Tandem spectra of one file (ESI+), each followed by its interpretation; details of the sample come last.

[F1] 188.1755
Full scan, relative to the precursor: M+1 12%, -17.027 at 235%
major at m/z 171.1495 [C9H19N2O+ (loss of NH3)], 100.0761 [C5H10NO+ (loss of C4H12N2)], 72.0815 [C4H10N+].
minor at m/z 188.1759 [precursor], 117.1027 [C5H13N2O+ (loss of C4H9N)], 100.1207, 85.9661.
Interpretation: [M+H]+ of C9H21N3O; best candidate, uncertain: N1-Acetylspermidine, CC(=O)NCCCNCCCCN. Class: Carboximidic acids and derivatives. Estimated probability 0.51. Eluted at 1212 s. CE 35.
Chance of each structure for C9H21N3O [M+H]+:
  N1-Acetylspermidine, CC(=O)NCCCNCCCCN: 51%
  N8-Acetylspermidine, CC(=O)NCCCCNCCCN: 6%
  something else: 43%

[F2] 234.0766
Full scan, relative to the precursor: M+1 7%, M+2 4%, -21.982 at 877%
major at m/z 234.0768 [precursor], 144.9929 [C3H6NaO3S+ (loss of C4H11NO)].
minor at m/z 186.0194, 112.0735 [C4H11NNaO+].
Interpretation: [M+Na]+ of C7H17NO4S; best candidate, uncertain: C[N+](C)(CCO)CCCS(=O)(=O)[O-]. Class: Organic sulfonic acids and derivatives. Estimated probability 0.53. Eluted at 1218 s. CE 35.
Chance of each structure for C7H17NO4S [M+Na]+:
  C[N+](C)(CCO)CCCS(=O)(=O)[O-]: 53%
  something else: 47%

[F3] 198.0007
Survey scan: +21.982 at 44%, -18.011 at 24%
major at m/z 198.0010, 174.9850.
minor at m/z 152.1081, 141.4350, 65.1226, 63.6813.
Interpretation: Likely inorganic or metal-containing ion. This scan alone may not settle the call. Estimated probability 0.78. Eluted at 1219 s. CE 35.

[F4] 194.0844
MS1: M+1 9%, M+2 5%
major at m/z 194.0846 [precursor], 123.0113 [C3H7O3S+ (loss of C4H9N)], 72.0815 [C4H10N+].
minor at m/z 164.0378 [C5H10NO3S+ (loss of C2H6)], 148.1118, 147.0801, 141.0214, 135.0444, 71.0735, 60.9159, 57.9378.
Interpretation: Ion formula probably C7H16NO3S+. Estimated probability 0.77. Eluted at 1222 s. CE 35.

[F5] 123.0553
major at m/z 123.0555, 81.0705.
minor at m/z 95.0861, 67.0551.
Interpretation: Composition C6H7N2O+; not identified further. This scan alone may not settle the call. The spectrum may be mixed. Eluted at 1225 s. CE 35.

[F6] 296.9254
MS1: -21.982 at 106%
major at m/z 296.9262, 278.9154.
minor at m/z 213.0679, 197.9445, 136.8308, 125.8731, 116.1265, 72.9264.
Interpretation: Likely inorganic or metal-containing ion. Estimated probability 0.65. Eluted at 1225 s. CE 35.

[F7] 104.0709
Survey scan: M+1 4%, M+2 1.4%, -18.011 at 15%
major at m/z 104.0707 [precursor], 100.1002, 86.0607 [C4H8NO+ (loss of H2O)], 62.9298, 60.0815 [C3H10N+ (loss of CO2)], 58.0659 [C3H8N+ (loss of CH2O2)].
Interpretation: Ion C4H10NO2+, likely [M+H]+ of C4H9NO2; structure open. Estimated probability 0.75. Eluted at 1228 s. CE 35.

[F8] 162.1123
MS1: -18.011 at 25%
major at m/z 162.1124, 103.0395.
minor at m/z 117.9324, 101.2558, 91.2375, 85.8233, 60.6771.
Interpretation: Composition C7H16NO3+; not identified further. This scan alone may not settle the call. Eluted at 1232 s. CE 35.

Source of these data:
Organism: Mus musculus
MS platform: Thermo Q Exactive Orbitrap
Preparation in this study: Tissue homogenized in cold 80% methanol, dried, reconstituted in 50% acetonitrile; HILIC (ZIC-pHILIC) on Vanquish UHPLC with Q Exactive, polarity switching, 13C-glucose tracing.
Run details: material: placenta; method: HILIC, polarity switching, 13C-glucose tracing; genotype: wild type; chromatography: HILIC; SeQuant ZIC-HILIC (150 x 2.1mm,5um)
Dataset: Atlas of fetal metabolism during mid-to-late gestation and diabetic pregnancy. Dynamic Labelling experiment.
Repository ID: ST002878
